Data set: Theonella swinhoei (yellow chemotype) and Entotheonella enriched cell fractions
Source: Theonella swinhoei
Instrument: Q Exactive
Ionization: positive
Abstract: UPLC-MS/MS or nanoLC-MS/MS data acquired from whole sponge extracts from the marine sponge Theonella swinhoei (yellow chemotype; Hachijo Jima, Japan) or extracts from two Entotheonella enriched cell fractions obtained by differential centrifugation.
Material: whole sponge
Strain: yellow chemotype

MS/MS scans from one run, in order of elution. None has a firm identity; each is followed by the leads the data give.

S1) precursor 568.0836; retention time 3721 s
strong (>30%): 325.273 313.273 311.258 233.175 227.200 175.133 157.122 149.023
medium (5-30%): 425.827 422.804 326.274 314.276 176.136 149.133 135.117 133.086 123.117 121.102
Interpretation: Low-mass fragments fit 135.117 C10H15+, 123.117 C9H15+, 121.102 C9H13+. No confident formula. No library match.

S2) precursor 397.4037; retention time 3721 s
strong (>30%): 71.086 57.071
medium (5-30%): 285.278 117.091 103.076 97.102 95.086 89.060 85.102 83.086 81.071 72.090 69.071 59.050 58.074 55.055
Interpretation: Low-mass fragments fit 117.091 C6H13O2+, 103.076 C5H11O2+, 97.102 C7H13+, 95.086 C7H11+, 89.060 C4H9O2+, 85.102 C6H13+, 83.086 C6H11+, 81.071 C6H9+, 71.086 C5H11+, 69.071 C5H9+, 59.050 C3H7O+. No confident formula. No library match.

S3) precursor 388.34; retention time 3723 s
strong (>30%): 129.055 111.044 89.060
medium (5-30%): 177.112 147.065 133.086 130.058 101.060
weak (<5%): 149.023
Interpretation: Low-mass fragments fit 111.044 C6H7O2+, 101.060 C5H9O2+, 89.060 C4H9O2+. No confident formula. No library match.

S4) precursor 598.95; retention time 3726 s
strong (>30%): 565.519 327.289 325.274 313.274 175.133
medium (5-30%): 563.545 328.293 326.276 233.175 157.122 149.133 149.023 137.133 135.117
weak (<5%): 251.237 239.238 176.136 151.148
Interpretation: Low-mass fragments fit 137.133 C10H17+, 135.117 C10H15+. No confident formula. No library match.

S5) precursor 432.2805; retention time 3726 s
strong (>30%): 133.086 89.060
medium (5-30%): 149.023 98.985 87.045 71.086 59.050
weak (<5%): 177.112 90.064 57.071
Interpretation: Low-mass fragments fit 89.060 C4H9O2+, 87.045 C4H7O2+, 71.086 C5H11+, 59.050 C3H7O+. No confident formula. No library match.

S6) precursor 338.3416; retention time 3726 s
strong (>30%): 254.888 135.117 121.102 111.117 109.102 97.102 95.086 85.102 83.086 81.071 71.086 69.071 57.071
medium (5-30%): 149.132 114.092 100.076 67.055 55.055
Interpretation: Low-mass fragments fit 121.102 C9H13+, 114.092 C6H12NO+, 111.117 C8H15+, 109.102 C8H13+, 100.076 C5H10NO+, 97.102 C7H13+, 95.086 C7H11+, 85.102 C6H13+, 83.086 C6H11+, 81.071 C6H9+, 71.086 C5H11+, 69.071 C5H9+, 67.055 C5H7+. No confident formula. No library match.

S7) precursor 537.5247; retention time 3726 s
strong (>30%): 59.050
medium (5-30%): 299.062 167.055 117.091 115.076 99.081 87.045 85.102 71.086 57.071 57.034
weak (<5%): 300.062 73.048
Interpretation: Low-mass fragments fit 117.091 C6H13O2+, 115.076 C6H11O2+, 99.081 C6H11O+, 87.045 C4H7O2+, 85.102 C6H13+, 71.086 C5H11+, 59.050 C3H7O+. No confident formula. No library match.

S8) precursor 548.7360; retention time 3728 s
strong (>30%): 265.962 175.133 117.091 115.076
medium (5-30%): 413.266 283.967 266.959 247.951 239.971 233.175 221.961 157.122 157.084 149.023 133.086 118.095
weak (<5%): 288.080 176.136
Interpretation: Low-mass fragments fit 117.091 C6H13O2+, 115.076 C6H11O2+. No confident formula. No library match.

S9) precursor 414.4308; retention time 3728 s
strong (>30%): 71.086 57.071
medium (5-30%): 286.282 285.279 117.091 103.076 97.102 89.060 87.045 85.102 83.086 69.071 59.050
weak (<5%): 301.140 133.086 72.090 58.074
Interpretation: Low-mass fragments fit 117.091 C6H13O2+, 103.076 C5H11O2+, 97.102 C7H13+, 89.060 C4H9O2+, 87.045 C4H7O2+, 85.102 C6H13+, 83.086 C6H11+, 71.086 C5H11+, 69.071 C5H9+. No confident formula. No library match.

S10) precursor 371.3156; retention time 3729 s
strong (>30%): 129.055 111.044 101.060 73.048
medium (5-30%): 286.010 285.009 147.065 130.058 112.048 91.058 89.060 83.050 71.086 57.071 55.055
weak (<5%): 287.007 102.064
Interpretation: Low-mass fragments fit 129.055 C6H9O3+, 111.044 C6H7O2+, 101.060 C5H9O2+, 89.060 C4H9O2+, 83.050 C5H7O+, 71.086 C5H11+, 55.055 C4H7+. No confident formula. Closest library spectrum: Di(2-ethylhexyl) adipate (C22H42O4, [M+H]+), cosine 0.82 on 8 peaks; too weak to name it.

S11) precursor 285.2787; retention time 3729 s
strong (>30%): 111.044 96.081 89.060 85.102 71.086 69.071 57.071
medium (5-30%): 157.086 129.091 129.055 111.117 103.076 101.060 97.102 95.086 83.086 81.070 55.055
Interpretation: Low-mass fragments fit 129.091 C7H13O2+, 111.117 C8H15+, 103.076 C5H11O2+, 101.060 C5H9O2+, 97.102 C7H13+, 89.060 C4H9O2+, 85.102 C6H13+, 83.086 C6H11+, 81.070 C6H9+, 71.086 C5H11+, 69.071 C5H9+. No confident formula. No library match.

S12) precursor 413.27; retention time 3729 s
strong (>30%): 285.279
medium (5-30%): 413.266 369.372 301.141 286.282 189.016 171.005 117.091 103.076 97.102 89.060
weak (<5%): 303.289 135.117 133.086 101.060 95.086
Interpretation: Low-mass fragments fit 117.091 C6H13O2+, 103.076 C5H11O2+, 97.102 C7H13+, 89.060 C4H9O2+. No confident formula. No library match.

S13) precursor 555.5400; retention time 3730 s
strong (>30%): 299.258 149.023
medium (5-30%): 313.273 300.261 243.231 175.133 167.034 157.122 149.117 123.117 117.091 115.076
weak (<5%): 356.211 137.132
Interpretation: Low-mass fragments fit 123.117 C9H15+, 117.091 C6H13O2+, 115.076 C6H11O2+. No confident formula. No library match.

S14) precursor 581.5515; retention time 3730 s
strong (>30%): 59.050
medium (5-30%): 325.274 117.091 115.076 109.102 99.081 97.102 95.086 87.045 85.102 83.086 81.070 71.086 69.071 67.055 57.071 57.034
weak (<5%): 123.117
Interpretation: Low-mass fragments fit 117.091 C6H13O2+, 115.076 C6H11O2+, 109.102 C8H13+, 99.081 C6H11O+, 97.102 C7H13+, 95.086 C7H11+, 87.045 C4H7O2+, 85.102 C6H13+, 83.086 C6H11+, 81.070 C6H9+, 71.086 C5H11+, 69.071 C5H9+, 67.055 C5H7+, 59.050 C3H7O+. No confident formula. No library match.

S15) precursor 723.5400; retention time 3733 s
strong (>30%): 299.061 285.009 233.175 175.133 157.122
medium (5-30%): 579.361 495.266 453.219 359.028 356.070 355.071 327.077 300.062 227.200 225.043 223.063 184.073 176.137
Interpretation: Reads as siloxane background ion. This scan alone may not settle the call. Confidence 0.93.

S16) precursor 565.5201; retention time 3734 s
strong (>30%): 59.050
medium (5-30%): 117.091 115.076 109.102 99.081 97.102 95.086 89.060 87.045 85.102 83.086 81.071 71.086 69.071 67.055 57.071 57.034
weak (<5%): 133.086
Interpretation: Low-mass fragments fit 117.091 C6H13O2+, 115.076 C6H11O2+, 109.102 C8H13+, 99.081 C6H11O+, 97.102 C7H13+, 95.086 C7H11+, 89.060 C4H9O2+, 87.045 C4H7O2+, 85.102 C6H13+, 83.086 C6H11+, 81.071 C6H9+, 71.086 C5H11+, 69.071 C5H9+, 67.055 C5H7+, 59.050 C3H7O+. No confident formula. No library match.

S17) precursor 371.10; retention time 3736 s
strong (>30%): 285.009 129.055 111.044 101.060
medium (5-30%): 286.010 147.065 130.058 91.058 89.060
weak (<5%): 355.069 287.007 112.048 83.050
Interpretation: Low-mass fragments fit 129.055 C6H9O3+, 111.044 C6H7O2+, 101.060 C5H9O2+, 89.060 C4H9O2+. No confident formula. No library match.

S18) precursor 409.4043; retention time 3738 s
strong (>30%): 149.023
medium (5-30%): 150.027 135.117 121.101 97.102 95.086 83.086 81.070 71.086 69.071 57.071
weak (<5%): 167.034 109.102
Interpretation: Low-mass fragments fit 121.101 C9H13+, 97.102 C7H13+, 95.086 C7H11+, 83.086 C6H11+, 81.070 C6H9+, 71.086 C5H11+, 69.071 C5H9+. No confident formula. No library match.

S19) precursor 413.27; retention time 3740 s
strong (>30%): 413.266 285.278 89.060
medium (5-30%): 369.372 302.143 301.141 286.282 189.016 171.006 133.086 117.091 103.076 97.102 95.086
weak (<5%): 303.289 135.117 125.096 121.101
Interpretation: Low-mass fragments fit 117.091 C6H13O2+, 103.076 C5H11O2+, 97.102 C7H13+, 95.086 C7H11+, 89.060 C4H9O2+. No confident formula. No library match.

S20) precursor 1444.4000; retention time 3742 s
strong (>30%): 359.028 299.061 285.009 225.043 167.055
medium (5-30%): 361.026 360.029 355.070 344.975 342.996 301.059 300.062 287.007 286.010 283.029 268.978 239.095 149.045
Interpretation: Reads as siloxane background ion. Confidence 0.95.

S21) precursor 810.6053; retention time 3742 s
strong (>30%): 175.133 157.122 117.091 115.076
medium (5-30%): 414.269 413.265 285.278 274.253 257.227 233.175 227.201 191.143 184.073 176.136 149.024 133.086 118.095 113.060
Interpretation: Low-mass fragments fit 117.091 C6H13O2+, 115.076 C6H11O2+, 113.060 C6H9O2+. No confident formula. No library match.

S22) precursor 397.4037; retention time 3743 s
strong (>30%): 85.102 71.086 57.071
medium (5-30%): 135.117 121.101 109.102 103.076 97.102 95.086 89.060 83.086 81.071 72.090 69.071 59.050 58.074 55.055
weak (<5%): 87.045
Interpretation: Low-mass fragments fit 135.117 C10H15+, 121.101 C9H13+, 109.102 C8H13+, 103.076 C5H11O2+, 97.102 C7H13+, 95.086 C7H11+, 89.060 C4H9O2+, 85.102 C6H13+, 83.086 C6H11+, 81.071 C6H9+, 71.086 C5H11+, 69.071 C5H9+, 59.050 C3H7O+. No confident formula. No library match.

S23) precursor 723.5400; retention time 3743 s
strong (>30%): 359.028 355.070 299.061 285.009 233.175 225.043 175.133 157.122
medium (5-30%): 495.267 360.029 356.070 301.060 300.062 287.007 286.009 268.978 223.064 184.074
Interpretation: Reads as siloxane background ion. Confidence 0.95.

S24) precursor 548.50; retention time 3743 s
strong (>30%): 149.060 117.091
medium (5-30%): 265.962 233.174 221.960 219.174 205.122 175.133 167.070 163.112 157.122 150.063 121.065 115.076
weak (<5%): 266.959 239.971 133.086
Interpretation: Low-mass fragments fit 121.065 C8H9O+, 117.091 C6H13O2+, 115.076 C6H11O2+. No confident formula. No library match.

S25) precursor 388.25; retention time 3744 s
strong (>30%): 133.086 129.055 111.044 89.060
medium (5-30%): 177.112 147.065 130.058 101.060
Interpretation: Low-mass fragments fit 129.055 C6H9O3+, 111.044 C6H7O2+, 101.060 C5H9O2+, 89.060 C4H9O2+. No confident formula. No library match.
